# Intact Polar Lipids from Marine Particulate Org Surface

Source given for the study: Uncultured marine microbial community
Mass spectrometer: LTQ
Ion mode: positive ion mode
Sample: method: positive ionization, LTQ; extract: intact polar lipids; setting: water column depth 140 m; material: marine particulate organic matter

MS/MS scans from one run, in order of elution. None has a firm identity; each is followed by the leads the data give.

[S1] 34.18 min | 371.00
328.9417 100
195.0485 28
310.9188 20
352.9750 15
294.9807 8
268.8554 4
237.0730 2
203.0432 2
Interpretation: Likely inorganic or metal-containing ion. (p = 0.65)

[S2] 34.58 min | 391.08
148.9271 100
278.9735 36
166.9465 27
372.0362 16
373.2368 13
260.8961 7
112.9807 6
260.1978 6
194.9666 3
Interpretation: Likely inorganic or metal-containing ion. (p = 0.65)

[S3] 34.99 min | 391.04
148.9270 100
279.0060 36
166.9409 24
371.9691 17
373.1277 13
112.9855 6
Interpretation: Likely inorganic or metal-containing ion. (p = 0.65)

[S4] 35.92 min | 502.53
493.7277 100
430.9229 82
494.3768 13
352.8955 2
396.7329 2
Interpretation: Likely inorganic or metal-containing ion. (p = 0.65)

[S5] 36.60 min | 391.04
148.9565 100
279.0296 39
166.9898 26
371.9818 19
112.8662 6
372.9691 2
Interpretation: Likely inorganic or metal-containing ion. (p = 0.65)

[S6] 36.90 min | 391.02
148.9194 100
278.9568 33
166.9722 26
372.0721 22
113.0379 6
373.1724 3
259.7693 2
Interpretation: Likely inorganic or metal-containing ion. (p = 0.65)

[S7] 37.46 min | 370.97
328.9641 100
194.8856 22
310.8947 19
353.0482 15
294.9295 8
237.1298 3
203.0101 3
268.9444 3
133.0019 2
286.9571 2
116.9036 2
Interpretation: Likely inorganic or metal-containing ion. (p = 0.65)

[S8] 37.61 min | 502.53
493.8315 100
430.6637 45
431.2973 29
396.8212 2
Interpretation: Likely inorganic or metal-containing ion. (p = 0.65)

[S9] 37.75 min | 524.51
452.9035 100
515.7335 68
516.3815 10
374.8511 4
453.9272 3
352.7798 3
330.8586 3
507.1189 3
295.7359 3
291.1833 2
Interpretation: Likely inorganic or metal-containing ion. (p = 0.65)

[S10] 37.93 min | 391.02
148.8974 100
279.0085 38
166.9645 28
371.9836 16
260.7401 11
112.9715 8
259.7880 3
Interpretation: Likely inorganic or metal-containing ion. (p = 0.65)

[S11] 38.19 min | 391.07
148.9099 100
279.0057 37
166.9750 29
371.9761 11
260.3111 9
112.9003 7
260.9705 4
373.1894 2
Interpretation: Likely inorganic or metal-containing ion. (p = 0.65)

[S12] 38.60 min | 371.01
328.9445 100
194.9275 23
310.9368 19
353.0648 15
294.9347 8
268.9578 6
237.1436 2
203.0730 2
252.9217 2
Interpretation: Likely inorganic or metal-containing ion. (p = 0.65)

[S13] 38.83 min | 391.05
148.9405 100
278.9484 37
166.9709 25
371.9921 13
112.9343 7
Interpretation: Likely inorganic or metal-containing ion. (p = 0.65)

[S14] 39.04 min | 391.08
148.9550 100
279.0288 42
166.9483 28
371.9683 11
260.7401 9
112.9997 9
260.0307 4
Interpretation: Likely inorganic or metal-containing ion. (p = 0.65)

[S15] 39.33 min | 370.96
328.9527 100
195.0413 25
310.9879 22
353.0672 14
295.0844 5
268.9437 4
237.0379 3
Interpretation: Likely inorganic or metal-containing ion. (p = 0.65)

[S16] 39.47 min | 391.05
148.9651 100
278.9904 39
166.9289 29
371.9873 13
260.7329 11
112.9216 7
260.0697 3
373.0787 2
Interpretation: Likely inorganic or metal-containing ion. (p = 0.65)

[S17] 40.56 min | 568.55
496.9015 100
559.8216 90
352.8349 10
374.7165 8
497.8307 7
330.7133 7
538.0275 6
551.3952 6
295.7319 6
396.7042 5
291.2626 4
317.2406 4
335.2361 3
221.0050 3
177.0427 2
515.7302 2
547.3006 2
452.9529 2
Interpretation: Likely inorganic or metal-containing ion. (p = 0.65)

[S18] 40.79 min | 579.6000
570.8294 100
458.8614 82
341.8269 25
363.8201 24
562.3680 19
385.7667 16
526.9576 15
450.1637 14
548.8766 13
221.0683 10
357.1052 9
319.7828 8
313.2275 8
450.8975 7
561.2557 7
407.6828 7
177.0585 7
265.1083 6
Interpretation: Likely inorganic or metal-containing ion. (p = 0.65)

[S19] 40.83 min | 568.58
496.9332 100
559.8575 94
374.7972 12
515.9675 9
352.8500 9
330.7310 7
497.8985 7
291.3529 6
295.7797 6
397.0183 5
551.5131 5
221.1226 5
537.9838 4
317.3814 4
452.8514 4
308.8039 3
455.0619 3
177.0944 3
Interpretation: Likely inorganic or metal-containing ion. (p = 0.65)

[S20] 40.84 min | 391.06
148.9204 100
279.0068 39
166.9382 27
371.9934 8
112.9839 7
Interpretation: Likely inorganic or metal-containing ion. (p = 0.65)

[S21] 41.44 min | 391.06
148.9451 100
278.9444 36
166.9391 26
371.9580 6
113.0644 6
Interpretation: Likely inorganic or metal-containing ion. (p = 0.65)

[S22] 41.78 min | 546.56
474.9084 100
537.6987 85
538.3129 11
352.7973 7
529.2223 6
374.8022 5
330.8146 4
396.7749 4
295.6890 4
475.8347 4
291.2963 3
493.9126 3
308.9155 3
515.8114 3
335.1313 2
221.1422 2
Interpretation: Likely inorganic or metal-containing ion. (p = 0.65)

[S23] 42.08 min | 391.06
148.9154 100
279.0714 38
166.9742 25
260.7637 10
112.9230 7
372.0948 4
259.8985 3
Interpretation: Likely inorganic or metal-containing ion. (p = 0.65)

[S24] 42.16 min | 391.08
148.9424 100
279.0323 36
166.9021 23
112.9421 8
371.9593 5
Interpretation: Likely inorganic or metal-containing ion. (p = 0.80)

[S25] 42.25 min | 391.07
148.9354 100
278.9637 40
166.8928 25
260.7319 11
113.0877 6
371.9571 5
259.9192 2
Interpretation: Likely inorganic or metal-containing ion. (p = 0.65)
